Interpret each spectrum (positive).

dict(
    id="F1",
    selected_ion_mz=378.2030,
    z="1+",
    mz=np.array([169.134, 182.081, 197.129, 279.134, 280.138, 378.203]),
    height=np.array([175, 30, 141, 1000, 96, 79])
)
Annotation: [M+H]+ of C19H27N3O5; a weak lead is Val-Pro-Tyr, CC(C)C(N)C(=O)N1CCCC1C(=O)NC(Cc1ccc(O)cc1)C(=O)O or something close to it. Class: Carboxylic acids and derivatives. Retention time: 1.7 min.
Ranked candidates for C19H27N3O5 [M+H]+: 0.63 Val-Pro-Tyr, CC(C)C(N)C(=O)N1CCCC1C(=O)NC(Cc1ccc(O)cc1)C(=O)O; 0.37 not listed
Peaks: 378.203: C19H28N3O5+ precursor; 279.134: C14H19N2O4+ (loss of C5H9NO); 197.129: C10H17N2O2+; 169.134: C9H17N2O+

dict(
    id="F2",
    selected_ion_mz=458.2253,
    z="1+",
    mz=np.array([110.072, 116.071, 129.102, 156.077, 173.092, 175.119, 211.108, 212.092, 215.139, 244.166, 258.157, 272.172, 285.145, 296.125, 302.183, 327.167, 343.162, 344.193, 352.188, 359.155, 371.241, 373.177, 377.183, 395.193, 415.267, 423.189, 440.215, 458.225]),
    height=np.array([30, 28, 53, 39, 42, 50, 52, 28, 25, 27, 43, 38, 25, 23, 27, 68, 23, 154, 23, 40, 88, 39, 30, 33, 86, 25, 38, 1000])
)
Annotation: Precursor loses H2O to 440.215, H2O + NH3 to 423.189. Fragments with one fitting formula: 173.092 C7H13N2O3+, 156.077 C6H10N3O2+, 129.102 C6H13N2O+, 116.071 C5H10NO2+, 110.072 C5H8N3+. Often a marker: 110.072 (histidine immonium); isomers are possible. Retention time: 1.4 min.

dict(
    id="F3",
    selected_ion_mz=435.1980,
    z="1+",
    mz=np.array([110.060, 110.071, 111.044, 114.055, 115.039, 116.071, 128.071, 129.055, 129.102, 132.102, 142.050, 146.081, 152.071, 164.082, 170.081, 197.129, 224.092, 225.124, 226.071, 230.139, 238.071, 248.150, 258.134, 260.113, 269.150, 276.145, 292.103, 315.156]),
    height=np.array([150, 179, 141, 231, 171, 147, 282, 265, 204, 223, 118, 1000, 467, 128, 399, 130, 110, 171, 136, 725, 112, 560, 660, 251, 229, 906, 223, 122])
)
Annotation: Best ion formula, uncertain: C18H31N2O10+. A better scan would help confirm this. Retention time: 1.6 min.
Peaks: 315.156: C14H23N2O6+; 292.103: C11H18NO8+; 276.145: C12H22NO6+; 269.150: C13H21N2O4+; 260.113: C11H18NO6+; 258.134: C12H20NO5+; 248.150: C11H22NO5+; 238.071: C11H12NO5+; 230.139: C11H20NO4+; 226.071: C10H12NO5+; 225.124: C11H17N2O3+; 224.092: C11H14NO4+; 197.129: C10H17N2O2+; 170.081: C8H12NO3+; 152.071: C8H10NO2+; 146.081: C6H12NO3+; 142.050: C6H8NO3+; 132.102: C6H14NO2+; 129.102: C6H13N2O+; 129.055: C6H9O3+; 128.071: C6H10NO2+; 116.071: C5H10NO2+; 115.039: C5H7O3+; 114.055: C5H8NO2+; 111.044: C6H7O2+; 110.060: C6H8NO+

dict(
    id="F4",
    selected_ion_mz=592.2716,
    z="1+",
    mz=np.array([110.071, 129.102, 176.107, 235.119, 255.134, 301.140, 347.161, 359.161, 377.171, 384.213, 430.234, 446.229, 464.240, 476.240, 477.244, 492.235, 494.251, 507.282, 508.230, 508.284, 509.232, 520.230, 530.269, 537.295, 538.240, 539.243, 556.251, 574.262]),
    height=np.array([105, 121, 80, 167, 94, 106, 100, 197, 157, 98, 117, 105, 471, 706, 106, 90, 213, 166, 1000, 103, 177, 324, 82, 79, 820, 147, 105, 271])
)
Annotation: C26H38N7O9+; most likely C26H37N7O9 as [M+H]+. No structure assigned. A better scan would help confirm this. Retention time: 1.7 min.
Ranked candidates for C26H37N7O9 [M+H]+: 0.10 CC(NC(=O)CNC(=O)C1CC(O)CN1C(=O)C(Cc1ccccc1)NC(=O)CN)C(=O)NC(C)C(=O)NCC(=O)O (in silico); 0.90 not listed
Peaks: 574.262: C26H36N7O8+ (loss of H2O); 556.251: C26H34N7O7+ (loss of 2 H2O); 538.240: C26H32N7O6+ (loss of 3 H2O); 507.282: C23H37N7O6+•; 384.213: C18H30N3O6+; 377.171: C19H25N2O6+; 359.161: C19H23N2O5+; 347.161: C18H23N2O5+; 301.140: C13H21N2O6+; 255.134: C12H19N2O4+; 235.119: C11H15N4O2+; 176.107: C11H14NO+; 129.102: C6H13N2O+; 110.071: C5H8N3+

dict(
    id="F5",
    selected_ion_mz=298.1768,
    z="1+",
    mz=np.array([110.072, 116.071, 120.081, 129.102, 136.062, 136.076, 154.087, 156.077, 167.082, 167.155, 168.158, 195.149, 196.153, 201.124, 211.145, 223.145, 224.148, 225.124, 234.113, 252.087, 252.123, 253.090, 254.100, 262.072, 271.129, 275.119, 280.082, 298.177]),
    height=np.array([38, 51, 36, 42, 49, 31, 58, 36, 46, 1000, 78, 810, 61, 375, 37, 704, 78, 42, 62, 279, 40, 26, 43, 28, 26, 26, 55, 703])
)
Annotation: Best ion formula, uncertain: C14H24N3O4+. Retention time: 1.6 min.
Peaks: 298.177: C14H24N3O4+ precursor; 252.123: C13H18NO4+ (loss of CH6N2); 234.113: C13H16NO3+ (loss of CH8N2O); 225.124: C11H17N2O3+ (loss of C3H7NO); 223.145: C12H19N2O2+ (loss of C2H5NO2); 201.124: C9H17N2O3+ (loss of C5H7NO); 195.149: C11H19N2O+; 167.155: C10H19N2+; 167.082: C8H11N2O2+; 154.087: C8H12NO2+; 129.102: C6H13N2O+; 116.071: C5H10NO2+

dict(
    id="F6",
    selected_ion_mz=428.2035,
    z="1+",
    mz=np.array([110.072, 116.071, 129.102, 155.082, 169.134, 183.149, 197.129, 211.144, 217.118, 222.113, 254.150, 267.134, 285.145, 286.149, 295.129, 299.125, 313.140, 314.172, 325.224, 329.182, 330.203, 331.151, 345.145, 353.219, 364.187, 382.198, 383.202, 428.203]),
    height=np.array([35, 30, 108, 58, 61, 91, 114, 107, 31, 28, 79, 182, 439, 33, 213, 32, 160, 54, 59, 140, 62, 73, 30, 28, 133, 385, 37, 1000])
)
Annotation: C19H30N3O8+; most likely C19H29N3O8 as [M+H]+. No structure assigned. Retention time: 1.5 min.
Peaks: 428.203: C19H30N3O8+ precursor; 382.198: C18H28N3O6+ (loss of CH2O2); 364.187: C18H26N3O5+ (loss of CH2O2 + H2O); 345.145: C18H21N2O5+ (loss of CH9NO3); 331.151: C14H23N2O7+ (loss of C5H7NO); 330.203: C15H28N3O5+ (loss of C4H2O3); 329.182: C16H27NO6+•; 314.172: C14H24N3O5+; 313.140: C14H21N2O6+; 299.125: C13H19N2O6+; 295.129: C14H19N2O5+; 285.145: C13H21N2O5+; 267.134: C13H19N2O4+; 254.150: C12H20N3O3+; 222.113: C12H16NO3+; 217.118: C9H17N2O4+; 211.144: C11H19N2O2+; 197.129: C10H17N2O2+; 183.149: C10H19N2O+; 169.134: C9H17N2O+; 155.082: C7H11N2O2+; 129.102: C6H13N2O+; 116.071: C5H10NO2+; 110.072: C5H8N3+

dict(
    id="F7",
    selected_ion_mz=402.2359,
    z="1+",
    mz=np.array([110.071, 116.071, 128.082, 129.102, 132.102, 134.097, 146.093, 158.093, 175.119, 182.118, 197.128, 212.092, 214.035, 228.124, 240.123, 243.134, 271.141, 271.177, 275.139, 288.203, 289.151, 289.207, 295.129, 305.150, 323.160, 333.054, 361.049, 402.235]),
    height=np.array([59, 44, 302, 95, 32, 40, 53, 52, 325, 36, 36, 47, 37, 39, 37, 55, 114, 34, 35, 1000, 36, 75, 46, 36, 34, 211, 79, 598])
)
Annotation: Best ion formula, uncertain: C17H32N5O6+. A better scan would help confirm this. Retention time: 1.6 min.
Peaks: 402.235: C17H32N5O6+ precursor; 295.129: C14H19N2O5+; 288.203: C12H26N5O3+; 271.141: C11H19N4O4+; 243.134: C11H19N2O4+; 212.092: C10H14NO4+; 175.119: C6H15N4O2+; 158.093: C6H12N3O2+; 146.093: C5H12N3O2+; 129.102: C6H13N2O+; 128.082: C5H10N3O+; 116.071: C5H10NO2+; 110.071: C5H8N3+

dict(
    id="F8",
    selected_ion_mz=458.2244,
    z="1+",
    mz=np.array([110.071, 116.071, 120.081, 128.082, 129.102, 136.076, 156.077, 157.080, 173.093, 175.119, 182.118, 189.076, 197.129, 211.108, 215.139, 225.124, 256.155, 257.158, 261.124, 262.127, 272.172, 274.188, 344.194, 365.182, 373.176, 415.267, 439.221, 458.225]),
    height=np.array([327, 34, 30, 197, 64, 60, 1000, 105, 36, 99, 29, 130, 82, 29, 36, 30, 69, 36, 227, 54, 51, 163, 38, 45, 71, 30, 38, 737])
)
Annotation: Best ion formula, uncertain: C19H32N5O8+. A better scan would help confirm this. Retention time: 1.5 min.
Peaks: 458.225: C19H32N5O8+ precursor; 365.182: C17H25N4O5+ (loss of C2H7NO3); 274.188: C11H24N5O3+; 272.172: C11H22N5O3+; 261.124: C14H17N2O3+; 256.155: C13H22NO4+; 197.129: C10H17N2O2+; 189.076: C8H13O5+; 175.119: C6H15N4O2+; 156.077: C6H10N3O2+; 136.076: C8H10NO+; 129.102: C6H13N2O+; 128.082: C5H10N3O+; 110.071: C5H8N3+

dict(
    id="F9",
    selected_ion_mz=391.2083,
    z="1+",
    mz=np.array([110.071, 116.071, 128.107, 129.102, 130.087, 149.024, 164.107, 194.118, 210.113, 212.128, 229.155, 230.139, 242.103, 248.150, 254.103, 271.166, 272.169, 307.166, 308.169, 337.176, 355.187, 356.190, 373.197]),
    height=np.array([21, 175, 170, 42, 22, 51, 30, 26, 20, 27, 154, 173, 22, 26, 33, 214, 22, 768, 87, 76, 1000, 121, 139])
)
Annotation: C17H31N2O8+; most likely C17H30N2O8 as [M+H]+. No structure assigned. Class: Carboxylic acids and derivatives. A better scan would help confirm this. Retention time: 1.7 min.
Ranked candidates for C17H30N2O8 [M+H]+: 0.10 CC(C)CC(NC(=O)C1CCCN1CC(=O)C(O)C(O)C(O)CO)C(=O)O (in silico); 0.90 not listed
Peaks: 373.197: C17H29N2O7+ (loss of H2O); 355.187: C17H27N2O6+ (loss of 2 H2O); 337.176: C17H25N2O5+ (loss of 3 H2O); 307.166: C16H23N2O4+ (loss of CH8O4); 271.166: C13H23N2O4+; 230.139: C11H20NO4+; 229.155: C11H21N2O3+; 149.024: C8H5O3+; 129.102: C6H13N2O+; 128.107: C7H14NO+; 116.071: C5H10NO2+

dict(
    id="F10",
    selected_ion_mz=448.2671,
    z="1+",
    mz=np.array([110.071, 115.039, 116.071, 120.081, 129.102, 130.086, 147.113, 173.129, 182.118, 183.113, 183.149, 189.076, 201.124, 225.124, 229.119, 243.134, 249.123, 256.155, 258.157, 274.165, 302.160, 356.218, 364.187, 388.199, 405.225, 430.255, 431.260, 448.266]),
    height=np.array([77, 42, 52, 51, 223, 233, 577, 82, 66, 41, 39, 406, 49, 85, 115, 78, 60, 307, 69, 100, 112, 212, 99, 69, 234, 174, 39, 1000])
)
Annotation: Best ion formula, uncertain: C20H38N3O8+. Retention time: 1.7 min.
Peaks: 448.266: C20H38N3O8+ precursor; 430.255: C20H36N3O7+ (loss of H2O); 405.225: C18H33N2O8+ (loss of C2H5N); 364.187: C18H26N3O5+ (loss of C2H12O3); 356.218: C17H30N3O5+ (loss of C3H8O3); 302.160: C14H24NO6+; 274.165: C13H24NO5+; 256.155: C13H22NO4+; 243.134: C11H19N2O4+; 229.119: C10H17N2O4+; 225.124: C11H17N2O3+; 201.124: C9H17N2O3+; 189.076: C8H13O5+; 183.149: C10H19N2O+; 183.113: C9H15N2O2+; 182.118: C10H16NO2+; 173.129: C8H17N2O2+; 147.113: C6H15N2O2+; 130.086: C6H12NO2+; 129.102: C6H13N2O+; 116.071: C5H10NO2+; 115.039: C5H7O3+; 110.071: C5H8N3+

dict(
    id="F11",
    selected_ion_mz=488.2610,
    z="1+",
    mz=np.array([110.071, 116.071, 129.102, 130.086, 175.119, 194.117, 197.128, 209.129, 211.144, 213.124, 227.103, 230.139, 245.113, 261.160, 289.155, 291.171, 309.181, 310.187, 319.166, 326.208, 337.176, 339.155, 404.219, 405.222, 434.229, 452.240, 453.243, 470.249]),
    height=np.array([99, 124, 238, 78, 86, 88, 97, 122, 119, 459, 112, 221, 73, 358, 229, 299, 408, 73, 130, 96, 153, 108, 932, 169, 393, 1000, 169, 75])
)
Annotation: C22H38N3O9+; most likely C22H37N3O9 as [M+H]+. No structure assigned. Retention time: 1.5 min.
Peaks: 470.249: C22H36N3O8+ (loss of H2O); 452.240: C22H34N3O7+ (loss of 2 H2O); 434.229: C22H32N3O6+ (loss of 3 H2O); 404.219: C21H30N3O5+ (loss of CH8O4); 339.155: C16H23N2O6+; 337.176: C17H25N2O5+; 326.208: C16H28N3O4+; 309.181: C16H25N2O4+; 291.171: C16H23N2O3+; 261.160: C15H21N2O2+; 245.113: C10H17N2O5+; 230.139: C11H20NO4+; 227.103: C10H15N2O4+; 213.124: C10H17N2O3+; 211.144: C11H19N2O2+; 209.129: C11H17N2O2+; 197.128: C10H17N2O2+; 194.117: C11H16NO2+; 130.086: C6H12NO2+; 129.102: C6H13N2O+; 116.071: C5H10NO2+; 110.071: C5H8N3+

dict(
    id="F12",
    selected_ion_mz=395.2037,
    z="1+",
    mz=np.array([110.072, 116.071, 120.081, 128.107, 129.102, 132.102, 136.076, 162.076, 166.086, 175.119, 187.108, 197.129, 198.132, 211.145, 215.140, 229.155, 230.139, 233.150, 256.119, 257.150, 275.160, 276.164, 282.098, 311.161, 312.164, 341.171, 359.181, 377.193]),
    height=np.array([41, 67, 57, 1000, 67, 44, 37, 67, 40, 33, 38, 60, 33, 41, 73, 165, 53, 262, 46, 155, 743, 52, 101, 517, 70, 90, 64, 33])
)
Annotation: Ranked ion formulas (unconfirmed): C17H35N2O4S2+ (score 0.77, explains 97%); C17H27N6O5+ (score 0.19, explains 86%). The first would be C17H34N2O4S2 as [M+H]+. Under C17H35N2O4S2+: main product ions: 359.181 C17H31N2O2S2+, 341.171 C17H29N2OS2+, 311.161 C16H27N2S2+, 282.098 C14H20NOS2+, 275.160 C13H27N2S2+, 257.150 C12H21N2O4+, 233.150 C10H21N2O4+, 230.139 C11H20NO4+, 229.155 C11H21N2O3+, 215.140 C10H19N2O3+, 211.145 C11H19N2O2+, 197.129 C10H17N2O2+, 166.086 C9H12NO2+, 162.076 C6H12NO4+, 132.102 C6H14NO2+, 129.102 C6H13N2O+, 128.107 C7H14NO+, 116.071 C5H10NO2+. Retention time: 1.5 min.

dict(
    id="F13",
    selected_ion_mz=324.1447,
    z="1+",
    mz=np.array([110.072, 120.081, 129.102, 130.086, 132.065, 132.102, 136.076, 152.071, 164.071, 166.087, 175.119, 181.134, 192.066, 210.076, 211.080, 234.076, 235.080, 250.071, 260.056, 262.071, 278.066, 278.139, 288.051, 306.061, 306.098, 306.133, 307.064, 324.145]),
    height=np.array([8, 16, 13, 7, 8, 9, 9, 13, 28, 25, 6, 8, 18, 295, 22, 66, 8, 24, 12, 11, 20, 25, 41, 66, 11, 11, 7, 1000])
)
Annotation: Ranked ion formulas (unconfirmed): C16H22NO6+ (score 0.90, explains 67%). The first would be C16H21NO6 as [M+H]+. Under C16H22NO6+: peaks explained: 278.139 C15H20NO4+, 250.071 C12H12NO5+, 234.076 C12H12NO4+, 210.076 C10H12NO4+, 192.066 C10H10NO3+, 166.087 C9H12NO2+, 164.071 C9H10NO2+, 152.071 C8H10NO2+. Retention time: 1.7 min.

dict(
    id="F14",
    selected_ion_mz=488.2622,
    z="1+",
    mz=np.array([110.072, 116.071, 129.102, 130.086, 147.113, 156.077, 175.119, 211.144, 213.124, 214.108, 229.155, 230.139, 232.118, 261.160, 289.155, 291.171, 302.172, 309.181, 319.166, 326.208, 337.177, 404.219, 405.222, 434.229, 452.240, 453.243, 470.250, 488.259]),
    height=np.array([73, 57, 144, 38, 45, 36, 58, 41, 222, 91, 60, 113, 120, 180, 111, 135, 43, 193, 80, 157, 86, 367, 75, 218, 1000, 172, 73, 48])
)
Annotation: Best ion formula, uncertain: C22H38N3O9+. Retention time: 1.6 min.
Peaks: 488.259: C22H38N3O9+ precursor; 470.250: C22H36N3O8+ (loss of H2O); 452.240: C22H34N3O7+ (loss of 2 H2O); 434.229: C22H32N3O6+ (loss of 3 H2O); 404.219: C21H30N3O5+ (loss of CH8O4); 337.177: C17H25N2O5+; 326.208: C16H28N3O4+; 309.181: C16H25N2O4+; 302.172: C13H24N3O5+; 291.171: C16H23N2O3+; 261.160: C15H21N2O2+; 232.118: C10H18NO5+; 230.139: C11H20NO4+; 229.155: C11H21N2O3+; 214.108: C10H16NO4+; 213.124: C10H17N2O3+; 211.144: C11H19N2O2+; 147.113: C6H15N2O2+; 129.102: C6H13N2O+; 116.071: C5H10NO2+; 110.072: C5H8N3+

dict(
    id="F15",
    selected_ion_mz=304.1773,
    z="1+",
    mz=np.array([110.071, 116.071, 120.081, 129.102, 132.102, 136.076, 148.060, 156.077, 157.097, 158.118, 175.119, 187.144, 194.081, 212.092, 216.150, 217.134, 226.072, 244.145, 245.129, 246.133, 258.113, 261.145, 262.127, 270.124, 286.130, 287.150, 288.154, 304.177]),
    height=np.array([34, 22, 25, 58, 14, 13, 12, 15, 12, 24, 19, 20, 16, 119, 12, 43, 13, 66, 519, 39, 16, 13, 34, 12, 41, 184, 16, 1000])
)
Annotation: [M+H]+ of C15H21N5O2; a weak lead is N=C(N)NCCCC1NC(=O)C(Cc2ccccc2)NC1=O or something close to it. Retention time: 1.5 min.
Ranked candidates for C15H21N5O2 [M+H]+: 0.61 N=C(N)NCCCC1NC(=O)C(Cc2ccccc2)NC1=O; 0.39 not listed
Peaks: 304.177: C15H22N5O2+ precursor; 287.150: C15H19N4O2+ (loss of NH3); 245.129: C14H17N2O2+ (loss of CH5N3); 244.145: C14H18N3O+ (loss of CH4N2O); 217.134: C13H17N2O+ (loss of C2H5N3O); 158.118: C8H16NO2+; 129.102: C6H13N2O+; 116.071: C5H10NO2+; 110.071: C5H8N3+

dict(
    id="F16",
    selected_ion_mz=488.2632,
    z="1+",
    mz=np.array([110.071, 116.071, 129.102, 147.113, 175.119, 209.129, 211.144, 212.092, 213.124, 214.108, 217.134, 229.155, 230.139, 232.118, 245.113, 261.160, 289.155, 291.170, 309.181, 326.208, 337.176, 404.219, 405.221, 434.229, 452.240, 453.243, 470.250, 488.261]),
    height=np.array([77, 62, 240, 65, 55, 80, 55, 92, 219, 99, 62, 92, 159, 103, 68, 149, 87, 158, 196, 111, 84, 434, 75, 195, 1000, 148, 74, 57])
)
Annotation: C22H38N3O9+; most likely C22H37N3O9 as [M+H]+. No structure assigned. Retention time: 1.7 min.
Peaks: 488.261: C22H38N3O9+ precursor; 470.250: C22H36N3O8+ (loss of H2O); 452.240: C22H34N3O7+ (loss of 2 H2O); 434.229: C22H32N3O6+ (loss of 3 H2O); 404.219: C21H30N3O5+ (loss of CH8O4); 337.176: C17H25N2O5+; 326.208: C16H28N3O4+; 309.181: C16H25N2O4+; 291.170: C16H23N2O3+; 261.160: C15H21N2O2+; 245.113: C10H17N2O5+; 232.118: C10H18NO5+; 230.139: C11H20NO4+; 229.155: C11H21N2O3+; 217.134: C13H17N2O+; 214.108: C10H16NO4+; 213.124: C10H17N2O3+; 212.092: C10H14NO4+; 211.144: C11H19N2O2+; 209.129: C11H17N2O2+; 147.113: C6H15N2O2+; 129.102: C6H13N2O+; 116.071: C5H10NO2+; 110.071: C5H8N3+

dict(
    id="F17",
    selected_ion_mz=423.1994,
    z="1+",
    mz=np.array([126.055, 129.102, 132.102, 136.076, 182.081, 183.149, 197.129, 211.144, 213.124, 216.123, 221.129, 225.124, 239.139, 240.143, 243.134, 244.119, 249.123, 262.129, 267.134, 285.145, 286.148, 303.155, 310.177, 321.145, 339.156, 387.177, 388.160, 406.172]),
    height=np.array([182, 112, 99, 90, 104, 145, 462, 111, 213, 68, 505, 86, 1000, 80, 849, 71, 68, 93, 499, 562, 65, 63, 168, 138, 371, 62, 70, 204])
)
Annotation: Ranked ion formulas (unconfirmed): C18H27N6O6+ (score 0.52, explains 100%). The first would be C18H26N6O6 as [M+H]+. Under C18H27N6O6+: fragment formulas: 406.172 C18H24N5O6+, 387.177 C18H23N6O4+, 310.177 C15H24N3O4+, 303.155 C13H23N2O6+, 285.145 C13H21N2O5+, 267.134 C13H19N2O4+, 249.123 C13H17N2O3+, 243.134 C11H19N2O4+, 239.139 C12H19N2O3+, 225.124 C11H17N2O3+, 221.129 C12H17N2O2+, 216.123 C10H18NO4+, 213.124 C10H17N2O3+, 211.144 C11H19N2O2+, 197.129 C10H17N2O2+, 183.149 C10H19N2O+, 182.081 C9H12NO3+, 136.076 C8H10NO+, 132.102 C6H14NO2+, 129.102 C6H13N2O+, 126.055 C6H8NO2+. Retention time: 1.6 min.

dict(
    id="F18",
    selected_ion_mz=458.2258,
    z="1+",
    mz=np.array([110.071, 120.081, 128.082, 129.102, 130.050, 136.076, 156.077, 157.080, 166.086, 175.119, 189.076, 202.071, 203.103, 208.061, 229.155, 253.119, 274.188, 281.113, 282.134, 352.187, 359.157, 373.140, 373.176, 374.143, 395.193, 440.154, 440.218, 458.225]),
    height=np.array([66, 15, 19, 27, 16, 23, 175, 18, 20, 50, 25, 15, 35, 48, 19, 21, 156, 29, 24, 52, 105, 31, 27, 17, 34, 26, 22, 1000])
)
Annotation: C19H32N5O8+; most likely C19H31N5O8 as [M+H]+. No structure assigned. A better scan would help confirm this. Retention time: 1.7 min.
Peaks: 458.225: C19H32N5O8+ precursor; 395.193: C18H27N4O6+ (loss of CH5NO2); 373.176: C18H23N5O4+•; 359.157: C14H23N4O7+ (loss of C5H9NO); 352.187: C17H26N3O5+; 282.134: C14H20NO5+; 281.113: C13H17N2O5+; 274.188: C11H24N5O3+; 253.119: C12H17N2O4+; 229.155: C11H21N2O3+; 208.061: C10H10NO4+; 203.103: C8H15N2O4+; 202.071: C8H12NO5+; 189.076: C8H13O5+; 175.119: C6H15N4O2+; 166.086: C9H12NO2+; 156.077: C6H10N3O2+; 136.076: C8H10NO+; 130.050: C5H8NO3+; 129.102: C6H13N2O+; 128.082: C5H10N3O+; 110.071: C5H8N3+

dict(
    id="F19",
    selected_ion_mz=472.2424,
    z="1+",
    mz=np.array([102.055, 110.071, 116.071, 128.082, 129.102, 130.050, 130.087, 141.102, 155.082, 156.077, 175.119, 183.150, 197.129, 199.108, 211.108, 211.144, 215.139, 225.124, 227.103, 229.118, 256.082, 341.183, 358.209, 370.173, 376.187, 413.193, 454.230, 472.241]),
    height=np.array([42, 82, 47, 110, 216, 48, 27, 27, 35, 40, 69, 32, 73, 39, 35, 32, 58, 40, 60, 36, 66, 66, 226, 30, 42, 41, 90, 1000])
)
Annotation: Best ion formula, uncertain: C20H34N5O8+. A better scan would help confirm this. Retention time: 1.7 min.
Peaks: 472.241: C20H34N5O8+ precursor; 454.230: C20H32N5O7+ (loss of H2O); 413.193: C19H29N2O8+ (loss of CH5N3); 376.187: C19H26N3O5+ (loss of CH8N2O3); 370.173: C15H24N5O6+; 358.209: C15H28N5O5+; 341.183: C15H25N4O5+; 256.082: C11H14NO6+; 229.118: C10H17N2O4+; 227.103: C10H15N2O4+; 225.124: C11H17N2O3+; 215.139: C10H19N2O3+; 211.144: C11H19N2O2+; 211.108: C10H15N2O3+; 199.108: C9H15N2O3+; 197.129: C10H17N2O2+; 183.150: C10H19N2O+; 175.119: C6H15N4O2+; 156.077: C6H10N3O2+; 155.082: C7H11N2O2+; 141.102: C7H13N2O+; 130.050: C5H8NO3+; 129.102: C6H13N2O+; 128.082: C5H10N3O+; 116.071: C5H10NO2+; 110.071: C5H8N3+; 102.055: C4H8NO2+

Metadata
Species: Bradyrhizobium sp. CF659
Acquired on: Q Exactive
Preparation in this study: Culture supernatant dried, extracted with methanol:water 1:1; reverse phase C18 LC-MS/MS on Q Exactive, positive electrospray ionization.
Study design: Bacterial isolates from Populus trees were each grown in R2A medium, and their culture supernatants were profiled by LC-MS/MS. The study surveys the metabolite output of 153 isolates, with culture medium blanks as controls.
Sample: method: C18 reverse phase, positive mode, Q Exactive; extract: methanol-water (1:1); strain: Bradyrhizobium sp. CF659; material: culture supernatant; medium: R2A
Data set: Populus trees 153 microbial isolates
MassIVE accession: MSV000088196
